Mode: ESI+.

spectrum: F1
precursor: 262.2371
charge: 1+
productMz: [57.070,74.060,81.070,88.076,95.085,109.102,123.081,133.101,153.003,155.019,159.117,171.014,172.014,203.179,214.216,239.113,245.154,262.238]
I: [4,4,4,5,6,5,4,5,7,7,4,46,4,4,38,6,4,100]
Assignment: Composition C14H32NO3+; not identified further. A better scan would help confirm this. RT = 135 s

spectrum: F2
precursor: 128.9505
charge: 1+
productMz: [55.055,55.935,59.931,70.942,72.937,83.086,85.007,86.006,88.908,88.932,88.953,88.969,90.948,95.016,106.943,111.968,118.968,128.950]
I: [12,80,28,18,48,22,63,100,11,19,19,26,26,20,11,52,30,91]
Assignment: Likely inorganic or metal-containing ion. RT = 135 s

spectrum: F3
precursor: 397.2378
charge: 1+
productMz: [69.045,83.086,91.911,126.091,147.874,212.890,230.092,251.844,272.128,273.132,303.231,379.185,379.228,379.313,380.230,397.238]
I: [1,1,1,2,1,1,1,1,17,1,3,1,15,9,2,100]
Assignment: Mass differences fit H2O to 379.228. RT = 135 s

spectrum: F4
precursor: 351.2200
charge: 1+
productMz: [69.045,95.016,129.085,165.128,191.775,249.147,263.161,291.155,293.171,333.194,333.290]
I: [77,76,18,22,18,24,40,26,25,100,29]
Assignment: No confident match or formula. RT = 135 s

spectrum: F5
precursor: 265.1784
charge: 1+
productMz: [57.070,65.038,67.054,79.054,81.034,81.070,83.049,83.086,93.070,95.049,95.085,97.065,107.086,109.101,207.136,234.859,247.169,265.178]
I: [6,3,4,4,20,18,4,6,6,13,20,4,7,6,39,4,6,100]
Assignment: Mass differences fit H2O to 247.169. RT = 136 s

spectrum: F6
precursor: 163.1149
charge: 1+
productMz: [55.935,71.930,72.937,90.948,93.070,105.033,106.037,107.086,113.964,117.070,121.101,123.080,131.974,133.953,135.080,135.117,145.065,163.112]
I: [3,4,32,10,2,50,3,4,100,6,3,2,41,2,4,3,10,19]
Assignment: Composition C8H19OS+; not identified further. A better scan would help confirm this. Some main peaks are unassigned, so the spectrum may be mixed. RT = 136 s

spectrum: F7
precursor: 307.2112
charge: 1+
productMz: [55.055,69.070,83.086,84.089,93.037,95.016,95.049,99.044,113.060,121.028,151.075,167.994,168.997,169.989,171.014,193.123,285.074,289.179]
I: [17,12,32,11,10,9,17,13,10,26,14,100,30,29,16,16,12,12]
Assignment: Unknown. RT = 136 s

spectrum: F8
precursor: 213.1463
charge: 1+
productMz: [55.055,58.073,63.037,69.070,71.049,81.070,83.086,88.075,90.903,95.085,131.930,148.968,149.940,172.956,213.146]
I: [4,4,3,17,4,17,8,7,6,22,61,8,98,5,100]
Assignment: Likely inorganic or metal-containing ion. RT = 137 s

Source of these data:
MS platform: Q Exactive
Study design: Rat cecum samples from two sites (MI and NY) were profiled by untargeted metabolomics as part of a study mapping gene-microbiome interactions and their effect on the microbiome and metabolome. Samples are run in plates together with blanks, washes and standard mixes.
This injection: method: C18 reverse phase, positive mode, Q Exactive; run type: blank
Title: CMI - SEED - Cecum Metabolomics
